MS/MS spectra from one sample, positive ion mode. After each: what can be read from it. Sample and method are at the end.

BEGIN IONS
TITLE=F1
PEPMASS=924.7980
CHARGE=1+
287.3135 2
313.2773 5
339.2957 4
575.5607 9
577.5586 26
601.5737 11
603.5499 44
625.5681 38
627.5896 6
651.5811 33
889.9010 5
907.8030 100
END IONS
Tentative composition C59H106NO6+. RT = 27.5 min

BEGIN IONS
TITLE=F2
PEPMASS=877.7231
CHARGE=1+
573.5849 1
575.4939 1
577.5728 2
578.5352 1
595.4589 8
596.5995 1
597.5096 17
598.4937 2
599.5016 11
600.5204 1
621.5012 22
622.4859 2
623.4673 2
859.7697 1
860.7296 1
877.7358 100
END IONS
Tentative composition C55H98NaO6+. A better scan would help confirm this. RT = 27.4 min

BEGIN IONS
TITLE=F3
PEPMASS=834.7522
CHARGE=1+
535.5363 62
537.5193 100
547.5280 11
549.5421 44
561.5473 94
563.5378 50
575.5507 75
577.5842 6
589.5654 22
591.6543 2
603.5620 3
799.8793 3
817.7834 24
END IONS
Tentative composition C52H100NO6+. RT = 27.5 min

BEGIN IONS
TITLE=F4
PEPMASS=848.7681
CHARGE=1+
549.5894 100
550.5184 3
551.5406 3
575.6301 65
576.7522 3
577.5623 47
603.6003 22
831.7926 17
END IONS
Tentative composition C53H102NO6+. A better scan would help confirm this. RT = 27.6 min

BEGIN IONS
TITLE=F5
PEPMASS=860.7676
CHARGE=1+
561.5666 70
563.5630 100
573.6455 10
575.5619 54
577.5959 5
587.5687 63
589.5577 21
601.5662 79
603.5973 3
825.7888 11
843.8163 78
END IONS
Ion formula C54H102NO6+; adduct and structure open. Class: Glycerolipids. A better scan would help confirm this. Estimated probability 0.97. RT = 27.5 min.
Annotated peaks: m/z 589.5577 C39H73O3+

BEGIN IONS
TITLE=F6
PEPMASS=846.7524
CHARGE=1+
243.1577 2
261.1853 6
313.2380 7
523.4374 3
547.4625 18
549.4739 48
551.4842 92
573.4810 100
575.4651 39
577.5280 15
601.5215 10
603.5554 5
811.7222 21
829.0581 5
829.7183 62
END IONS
Ion formula C53H100NO6+; adduct and structure open. RT = 27.4 min

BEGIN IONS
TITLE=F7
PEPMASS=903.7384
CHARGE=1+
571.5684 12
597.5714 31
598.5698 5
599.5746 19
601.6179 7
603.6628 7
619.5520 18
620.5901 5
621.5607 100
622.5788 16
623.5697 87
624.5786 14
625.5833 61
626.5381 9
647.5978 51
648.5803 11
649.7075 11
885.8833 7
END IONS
Tentative composition C57H100NaO6+. A better scan would help confirm this. RT = 27.5 min

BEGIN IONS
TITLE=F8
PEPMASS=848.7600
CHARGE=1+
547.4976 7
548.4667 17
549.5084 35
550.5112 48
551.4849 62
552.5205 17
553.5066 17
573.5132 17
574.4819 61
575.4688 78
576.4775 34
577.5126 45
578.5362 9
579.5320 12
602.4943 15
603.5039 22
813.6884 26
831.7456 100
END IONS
Ion formula C53H100NO6+; adduct and structure open. The selected precursor is its M+2 isotope peak. RT = 27.4 min

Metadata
MS platform: LTQ Velos ETD
Study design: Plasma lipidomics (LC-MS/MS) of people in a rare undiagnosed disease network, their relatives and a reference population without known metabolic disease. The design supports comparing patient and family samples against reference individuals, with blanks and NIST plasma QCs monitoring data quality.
Method: LC-MS/MS lipidomics positive mode
Run type: pooled QC
Dataset: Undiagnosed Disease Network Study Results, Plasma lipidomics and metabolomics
